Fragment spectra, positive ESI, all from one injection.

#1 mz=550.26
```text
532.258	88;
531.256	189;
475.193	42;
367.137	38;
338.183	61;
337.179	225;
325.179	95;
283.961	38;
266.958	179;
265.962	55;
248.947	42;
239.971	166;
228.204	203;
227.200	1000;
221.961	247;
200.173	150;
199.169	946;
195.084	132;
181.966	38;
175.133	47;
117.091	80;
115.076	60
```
By mass alone: 117.091 C6H13O2+, 115.076 C6H11O2+. Retention 45.2 min.

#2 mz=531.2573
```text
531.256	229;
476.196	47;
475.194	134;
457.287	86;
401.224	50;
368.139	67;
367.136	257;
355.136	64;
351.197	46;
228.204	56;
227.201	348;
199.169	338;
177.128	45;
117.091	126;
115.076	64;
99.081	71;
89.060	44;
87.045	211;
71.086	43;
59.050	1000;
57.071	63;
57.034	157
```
By mass alone: 117.091 C6H13O2+, 115.076 C6H11O2+, 99.081 C6H11O+, 87.045 C4H7O2+, 59.050 C3H7O+, 57.071 C4H9+, 57.034 C3H5O+. Retention 45.2 min.

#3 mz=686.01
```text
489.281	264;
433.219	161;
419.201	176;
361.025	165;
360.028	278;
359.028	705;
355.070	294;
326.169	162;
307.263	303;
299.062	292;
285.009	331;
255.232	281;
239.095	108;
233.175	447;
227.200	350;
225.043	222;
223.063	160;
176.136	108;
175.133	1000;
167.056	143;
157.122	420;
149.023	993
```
Likely siloxane background ion. This scan alone may not settle the call. (p = 0.93). Retention 45.3 min.

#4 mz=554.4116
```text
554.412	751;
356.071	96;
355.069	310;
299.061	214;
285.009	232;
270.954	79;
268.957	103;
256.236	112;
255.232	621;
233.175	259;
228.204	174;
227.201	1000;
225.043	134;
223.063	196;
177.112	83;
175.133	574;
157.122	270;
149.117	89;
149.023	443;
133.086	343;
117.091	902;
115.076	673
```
By mass alone: 117.091 C6H13O2+, 115.076 C6H11O2+. Retention 45.3 min.

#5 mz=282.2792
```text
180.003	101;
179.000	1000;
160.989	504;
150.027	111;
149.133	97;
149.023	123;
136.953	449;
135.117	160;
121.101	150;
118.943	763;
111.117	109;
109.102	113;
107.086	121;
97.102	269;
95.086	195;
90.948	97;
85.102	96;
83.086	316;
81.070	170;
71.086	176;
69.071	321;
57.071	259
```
By mass alone: 111.117 C8H15+, 109.102 C8H13+, 97.102 C7H13+, 95.086 C7H11+, 85.102 C6H13+, 83.086 C6H11+, 81.070 C6H9+, 71.086 C5H11+, 69.071 C5H9+, 57.071 C4H9+. Retention 45.3 min.

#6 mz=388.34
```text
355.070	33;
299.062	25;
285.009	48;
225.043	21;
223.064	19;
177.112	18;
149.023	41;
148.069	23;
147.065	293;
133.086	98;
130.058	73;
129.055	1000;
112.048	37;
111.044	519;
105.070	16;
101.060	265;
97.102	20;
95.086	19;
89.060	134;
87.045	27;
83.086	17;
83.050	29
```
By mass alone: 111.044 C6H7O2+, 101.060 C5H9O2+, 89.060 C4H9O2+. Retention 45.3 min.

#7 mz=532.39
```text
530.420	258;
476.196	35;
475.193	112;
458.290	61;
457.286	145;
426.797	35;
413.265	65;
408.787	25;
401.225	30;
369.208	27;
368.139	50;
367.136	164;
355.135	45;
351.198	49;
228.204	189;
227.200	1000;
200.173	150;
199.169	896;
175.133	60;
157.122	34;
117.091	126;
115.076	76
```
By mass alone: 117.091 C6H13O2+, 115.076 C6H11O2+. Retention 45.3 min.

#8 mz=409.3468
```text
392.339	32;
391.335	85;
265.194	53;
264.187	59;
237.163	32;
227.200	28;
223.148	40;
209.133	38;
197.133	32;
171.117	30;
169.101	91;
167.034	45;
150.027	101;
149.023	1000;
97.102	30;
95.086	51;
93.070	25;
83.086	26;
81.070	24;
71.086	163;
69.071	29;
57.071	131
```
By mass alone: 95.086 C7H11+, 71.086 C5H11+, 57.071 C4H9+. Retention 45.4 min.

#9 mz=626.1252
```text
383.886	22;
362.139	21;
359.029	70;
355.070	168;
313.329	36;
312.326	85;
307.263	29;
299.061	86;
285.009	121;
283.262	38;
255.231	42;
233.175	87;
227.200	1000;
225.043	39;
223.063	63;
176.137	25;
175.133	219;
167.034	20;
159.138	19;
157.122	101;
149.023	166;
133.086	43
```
Likely siloxane background ion. (p = 0.95). Retention 45.4 min.

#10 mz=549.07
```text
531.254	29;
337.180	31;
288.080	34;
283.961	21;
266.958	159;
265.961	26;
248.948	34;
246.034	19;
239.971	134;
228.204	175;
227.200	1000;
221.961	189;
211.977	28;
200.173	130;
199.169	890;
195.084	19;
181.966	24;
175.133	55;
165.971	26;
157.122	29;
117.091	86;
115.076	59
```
By mass alone: 117.091 C6H13O2+, 115.076 C6H11O2+. Retention 45.4 min.

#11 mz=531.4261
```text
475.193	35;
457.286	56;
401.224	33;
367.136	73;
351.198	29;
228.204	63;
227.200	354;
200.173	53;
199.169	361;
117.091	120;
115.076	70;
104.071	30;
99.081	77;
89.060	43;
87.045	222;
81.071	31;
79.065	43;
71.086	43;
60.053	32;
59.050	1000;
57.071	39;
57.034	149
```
By mass alone: 117.091 C6H13O2+, 115.076 C6H11O2+, 99.081 C6H11O+, 87.045 C4H7O2+, 59.050 C3H7O+, 57.034 C3H5O+. Retention 45.4 min.

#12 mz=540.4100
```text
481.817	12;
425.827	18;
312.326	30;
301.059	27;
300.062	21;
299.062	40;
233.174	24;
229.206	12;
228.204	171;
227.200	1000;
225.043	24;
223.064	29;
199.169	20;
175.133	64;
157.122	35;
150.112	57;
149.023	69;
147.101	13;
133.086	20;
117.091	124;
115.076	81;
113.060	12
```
By mass alone: 117.091 C6H13O2+, 115.076 C6H11O2+. Retention 45.4 min.

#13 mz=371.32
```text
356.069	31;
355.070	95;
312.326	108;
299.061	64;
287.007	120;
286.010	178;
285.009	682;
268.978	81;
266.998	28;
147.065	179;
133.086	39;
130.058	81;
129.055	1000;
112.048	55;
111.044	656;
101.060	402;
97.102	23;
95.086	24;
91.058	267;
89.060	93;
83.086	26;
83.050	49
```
By mass alone: 111.044 C6H7O2+, 101.060 C5H9O2+, 89.060 C4H9O2+. Retention 45.4 min.

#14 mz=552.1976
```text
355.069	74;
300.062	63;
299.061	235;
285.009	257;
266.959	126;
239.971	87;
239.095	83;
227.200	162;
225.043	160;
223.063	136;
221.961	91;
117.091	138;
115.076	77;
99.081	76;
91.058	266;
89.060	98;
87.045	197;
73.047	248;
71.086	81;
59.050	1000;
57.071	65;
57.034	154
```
By mass alone: 117.091 C6H13O2+, 115.076 C6H11O2+, 99.081 C6H11O+, 89.060 C4H9O2+, 87.045 C4H7O2+, 71.086 C5H11+, 59.050 C3H7O+, 57.071 C4H9+, 57.034 C3H5O+. Retention 45.5 min.

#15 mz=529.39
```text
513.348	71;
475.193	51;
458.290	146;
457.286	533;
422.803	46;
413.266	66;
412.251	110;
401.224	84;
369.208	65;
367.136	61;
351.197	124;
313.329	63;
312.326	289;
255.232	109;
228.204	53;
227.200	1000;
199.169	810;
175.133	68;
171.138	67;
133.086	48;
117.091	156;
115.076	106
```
By mass alone: 117.091 C6H13O2+, 115.076 C6H11O2+. Retention 45.6 min.

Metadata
Organism: Theonella swinhoei
Mass spectrometer: Q Exactive
Preparation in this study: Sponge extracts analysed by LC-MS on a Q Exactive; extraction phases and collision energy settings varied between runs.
Study: Theonella swinhoei (white chemotype)
